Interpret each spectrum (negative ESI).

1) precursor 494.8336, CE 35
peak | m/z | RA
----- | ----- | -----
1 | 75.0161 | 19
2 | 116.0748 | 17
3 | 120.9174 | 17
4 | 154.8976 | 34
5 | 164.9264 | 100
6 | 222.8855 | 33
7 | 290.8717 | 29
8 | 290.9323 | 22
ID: Reads as inorganic or metal-containing ion. The spectrum may be mixed. Observed at 14.3 min.

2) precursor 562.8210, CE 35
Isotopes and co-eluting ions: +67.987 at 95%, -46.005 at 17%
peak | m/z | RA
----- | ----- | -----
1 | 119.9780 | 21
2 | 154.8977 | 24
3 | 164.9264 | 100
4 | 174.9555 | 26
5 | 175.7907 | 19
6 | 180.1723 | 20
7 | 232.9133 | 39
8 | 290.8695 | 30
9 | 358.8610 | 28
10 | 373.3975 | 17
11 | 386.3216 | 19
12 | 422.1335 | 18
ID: Reads as inorganic or metal-containing ion. Observed at 14.3 min.

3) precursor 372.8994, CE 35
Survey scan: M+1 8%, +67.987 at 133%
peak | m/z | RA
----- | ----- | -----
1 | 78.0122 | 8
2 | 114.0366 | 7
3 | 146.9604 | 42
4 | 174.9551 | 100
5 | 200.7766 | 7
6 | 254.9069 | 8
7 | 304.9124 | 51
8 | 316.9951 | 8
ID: Reads as inorganic or metal-containing ion. Observed at 14.2 min.

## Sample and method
Source: Homo sapiens
Acquired on: Obitrap ID-X Tribrid
Time: 2-10 days (fresh, pre-placement)
Material: tibial bone
Decomposition stage: Fresh
Clinical group: deceased body donor
Method: HILIC, negative ESI, metabolomics
Project: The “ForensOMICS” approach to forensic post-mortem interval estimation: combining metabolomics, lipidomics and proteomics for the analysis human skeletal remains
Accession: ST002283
